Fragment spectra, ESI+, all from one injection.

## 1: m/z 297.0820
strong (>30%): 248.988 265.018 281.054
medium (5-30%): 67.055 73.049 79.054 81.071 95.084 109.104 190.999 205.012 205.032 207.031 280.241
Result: Likely siloxane background ion. Eluted at 6.6 min.

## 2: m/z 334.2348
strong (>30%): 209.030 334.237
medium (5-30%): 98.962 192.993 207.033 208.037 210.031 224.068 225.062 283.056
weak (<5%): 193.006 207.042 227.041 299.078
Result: Ion formula probably C18H33NNaO3+. This ion alone may not settle the call. Eluted at 6.6 min.

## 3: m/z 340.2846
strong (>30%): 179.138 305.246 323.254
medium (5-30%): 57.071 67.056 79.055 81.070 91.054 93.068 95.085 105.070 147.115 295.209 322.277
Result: Precursor loses H2O + NH3 to 305.246. Fragment formulas: 305.246 C20H33O2+, 95.085 C7H11+, 93.068 C7H9+. C20H38NO3+; most likely C20H34O3 as [M+NH4]+. No structure assigned. Eluted at 6.4 min.
Candidates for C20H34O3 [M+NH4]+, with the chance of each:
21% 9-(5-heptylfuran-2-yl)nonanoic acid, CCCCCCCc1ccc(CCCCCCCCC(=O)O)o1
6% 9-(5-hexyl-3-methylfuran-2-yl)nonanoic acid, CCCCCCc1cc(C)c(CCCCCCCCC(=O)O)o1
73% other

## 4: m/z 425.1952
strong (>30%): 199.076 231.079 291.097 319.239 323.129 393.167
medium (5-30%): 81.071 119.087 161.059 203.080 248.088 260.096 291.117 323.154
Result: Precursor loses CH4O to 393.167. Ion formula probably C25H29O6+. Eluted at 6.7 min.

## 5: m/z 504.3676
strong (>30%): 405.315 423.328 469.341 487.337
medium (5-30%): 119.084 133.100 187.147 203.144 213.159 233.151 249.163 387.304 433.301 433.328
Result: Ion formula probably C30H50NO5+. Eluted at 6.6 min.

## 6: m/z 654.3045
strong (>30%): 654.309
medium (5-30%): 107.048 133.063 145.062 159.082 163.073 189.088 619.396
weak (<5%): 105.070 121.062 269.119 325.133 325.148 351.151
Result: Ion formula probably C39H44NO8+. A better scan would help confirm this. Eluted at 6.6 min.

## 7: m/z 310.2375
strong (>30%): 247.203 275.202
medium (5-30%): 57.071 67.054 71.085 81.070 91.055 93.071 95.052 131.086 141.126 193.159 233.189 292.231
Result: Precursor loses H2O + NH3 to 275.202. Assigned ions: 275.202 C18H27O2+, 141.126 C9H17O+, 91.055 C7H7+. Ion formula C18H32NO3+; adduct and structure open. Eluted at 6.5 min.

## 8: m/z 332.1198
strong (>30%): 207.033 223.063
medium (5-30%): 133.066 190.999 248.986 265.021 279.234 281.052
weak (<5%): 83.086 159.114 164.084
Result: Likely siloxane background ion. Eluted at 6.6 min.

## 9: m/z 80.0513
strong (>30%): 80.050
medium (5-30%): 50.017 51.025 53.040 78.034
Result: Precursor loses HCN to 53.040. Ion formula C5H6N+; adduct and structure open. Eluted at 6.7 min.

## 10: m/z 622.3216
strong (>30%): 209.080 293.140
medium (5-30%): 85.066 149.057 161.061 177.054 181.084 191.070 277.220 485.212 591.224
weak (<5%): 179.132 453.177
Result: Main product ions: 293.140 C16H21O5+, 209.080 C11H13O4+. Tentatively COc1cc(C(O)C(COC(=O)CC(C)C)Oc2c(OC)cc(C=CCOC(=O)CC(C)C)cc2OC)cc(OC)c1O or a related isomer (C32H44O11, [M+NH4]+). Eluted at 6.6 min.
Candidates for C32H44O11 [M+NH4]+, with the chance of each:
34% COc1cc(C(O)C(COC(=O)CC(C)C)Oc2c(OC)cc(C=CCOC(=O)CC(C)C)cc2OC)cc(OC)c1O
3% COc1cc(C(OC(=O)CC(C)C)C(C)Oc2c(OC)cc(C(O)C(C)OC(=O)CC(C)C)cc2OC)cc2c1OCO2 (in silico)
63% other

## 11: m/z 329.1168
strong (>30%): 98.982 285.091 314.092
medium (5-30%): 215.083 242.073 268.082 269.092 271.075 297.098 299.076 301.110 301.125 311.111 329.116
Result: Main product ions: 301.125 C21H17O2+, 285.091 C20H13O2+, 271.075 C19H11O2+. Ion formula probably C22H17O3+. Eluted at 6.4 min.

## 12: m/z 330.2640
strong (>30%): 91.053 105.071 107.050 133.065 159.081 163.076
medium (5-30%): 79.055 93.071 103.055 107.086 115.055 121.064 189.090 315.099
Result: Fragment formulas: 163.076 C10H11O2+, 159.081 C11H11O+, 133.065 C9H9O+, 107.050 C7H7O+, 105.071 C8H9+, 91.053 C7H7+. Ion formula probably C18H36NO4+. Eluted at 6.4 min.

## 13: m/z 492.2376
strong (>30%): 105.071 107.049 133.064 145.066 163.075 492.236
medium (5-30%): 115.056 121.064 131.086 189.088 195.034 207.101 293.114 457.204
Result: Precursor loses H2O + NH3 to 457.204. C29H34NO6+; most likely C29H30O6 as [M+NH4]+. No structure assigned. Eluted at 6.6 min.
Candidates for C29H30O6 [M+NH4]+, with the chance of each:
9% c1ccc(OCC2CO2)c(Cc2cccc(Cc3ccccc3OCC3CO3)c2OCC2CO2)c1
6% CC(c1ccc(OCC2CO2)cc1)(c1ccc(OCC2CO2)cc1)c1ccc(OCC2CO2)cc1
4% c1cc(OCC2CO2)ccc1Cc1ccc(Cc2ccc(OCC3CO3)cc2)c(OCC2CO2)c1
81% other

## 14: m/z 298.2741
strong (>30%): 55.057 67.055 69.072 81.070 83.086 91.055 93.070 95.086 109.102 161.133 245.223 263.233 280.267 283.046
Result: C18H36NO2+; most likely C18H35NO2 as [M+H]+. No structure assigned. Eluted at 6.6 min.

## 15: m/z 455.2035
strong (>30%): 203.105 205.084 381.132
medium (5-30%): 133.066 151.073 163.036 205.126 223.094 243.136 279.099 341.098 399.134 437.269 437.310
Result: Ion formula probably C24H32NaO7+. Eluted at 6.5 min.

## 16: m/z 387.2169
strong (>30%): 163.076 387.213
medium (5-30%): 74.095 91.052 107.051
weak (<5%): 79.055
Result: Ion formula probably C23H31O5+. A better scan would help confirm this. Eluted at 6.4 min.
Candidates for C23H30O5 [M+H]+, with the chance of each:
9% CC=Cc1ccc(OC(C)C(OC(C)C)c2ccc(O)c(CO)c2)c(OC)c1
3% CC=Cc1ccc(OC(C)C(OCCC)c2ccc(O)c(CO)c2)c(OC)c1
88% other

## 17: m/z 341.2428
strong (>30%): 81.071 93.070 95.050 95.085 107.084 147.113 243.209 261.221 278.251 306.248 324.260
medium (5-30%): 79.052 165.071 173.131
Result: Fragments with one fitting formula: 93.070 C7H9+, 81.071 C6H9+. Eluted at 6.4 min.

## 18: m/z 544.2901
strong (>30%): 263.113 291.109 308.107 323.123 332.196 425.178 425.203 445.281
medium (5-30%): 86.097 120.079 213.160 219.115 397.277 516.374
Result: Ion formula C30H42NO8+; adduct and structure open. A better scan would help confirm this. Eluted at 6.4 min.

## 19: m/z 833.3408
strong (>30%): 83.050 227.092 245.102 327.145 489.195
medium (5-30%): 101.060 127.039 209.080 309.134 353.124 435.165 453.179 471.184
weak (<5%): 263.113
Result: Ion formula probably C38H57O20+. Eluted at 6.5 min.

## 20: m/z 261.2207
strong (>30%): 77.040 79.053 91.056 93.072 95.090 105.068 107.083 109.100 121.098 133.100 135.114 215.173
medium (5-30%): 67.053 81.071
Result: Ion formula probably C18H29O+. A better scan would help confirm this. Much of the strong signal is not assigned to this ion. Eluted at 6.4 min.

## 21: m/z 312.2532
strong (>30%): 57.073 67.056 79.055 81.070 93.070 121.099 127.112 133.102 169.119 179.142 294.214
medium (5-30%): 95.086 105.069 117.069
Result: Ion formula C18H34NO3+; adduct and structure open. A better scan would help confirm this. Eluted at 6.6 min.

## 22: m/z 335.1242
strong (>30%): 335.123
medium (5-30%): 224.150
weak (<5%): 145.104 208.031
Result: Ion formula C19H20NaO4+; adduct and structure open. This ion alone may not settle the call. Eluted at 6.6 min.

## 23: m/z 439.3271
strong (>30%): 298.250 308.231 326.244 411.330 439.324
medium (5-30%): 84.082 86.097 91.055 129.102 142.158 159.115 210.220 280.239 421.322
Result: Precursor loses CO to 411.330. Fragments with one fitting formula: 142.158 C9H20N+, 86.097 C5H12N+, 84.082 C5H10N+. Ranked ion formulas (unconfirmed): C23H43N4O4+ (score 0.11, explains 84%). Eluted at 6.6 min.

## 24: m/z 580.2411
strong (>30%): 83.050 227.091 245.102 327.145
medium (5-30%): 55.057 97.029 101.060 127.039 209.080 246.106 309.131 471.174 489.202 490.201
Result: Ranked ion formulas (unconfirmed): C28H38NO12+ (score 0.14, explains 97%). Eluted at 6.5 min.

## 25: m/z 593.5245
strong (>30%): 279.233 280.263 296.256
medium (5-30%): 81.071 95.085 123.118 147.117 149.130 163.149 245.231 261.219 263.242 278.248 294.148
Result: Fragments with one fitting formula: 163.149 C12H19+, 147.117 C11H15+, 123.118 C9H15+. Eluted at 6.6 min.

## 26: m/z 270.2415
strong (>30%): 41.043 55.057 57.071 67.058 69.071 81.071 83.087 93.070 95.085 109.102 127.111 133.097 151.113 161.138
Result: Fragments with one fitting formula: 109.102 C8H13+, 81.071 C6H9+, 57.071 C4H9+. Eluted at 6.7 min.

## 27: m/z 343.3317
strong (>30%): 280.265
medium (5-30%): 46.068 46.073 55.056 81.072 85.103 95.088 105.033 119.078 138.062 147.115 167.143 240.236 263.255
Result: Ranked ion formulas (unconfirmed): C20H43N2O2+ (score 0.08, explains 33%). Eluted at 6.7 min.

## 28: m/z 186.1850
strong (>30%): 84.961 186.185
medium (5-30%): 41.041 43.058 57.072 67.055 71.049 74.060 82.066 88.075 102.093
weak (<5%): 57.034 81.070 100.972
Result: Assigned ions: 88.075 C4H10NO+, 74.060 C3H8NO+, 67.055 C5H7+. Ion formula C11H24NO+; adduct and structure open. Eluted at 6.6 min.

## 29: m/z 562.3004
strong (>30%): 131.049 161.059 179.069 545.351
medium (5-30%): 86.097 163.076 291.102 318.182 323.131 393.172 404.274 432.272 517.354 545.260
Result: Ion formula C30H44NO9+; adduct and structure open. Eluted at 6.7 min.

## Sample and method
Source given for the study: unidentified soil organisms
Mass spectrometer: TripleTOF 5600
Material: soil
Method: positive mode, TripleTOF 5600
Study: Nitrogen deposition soil samples
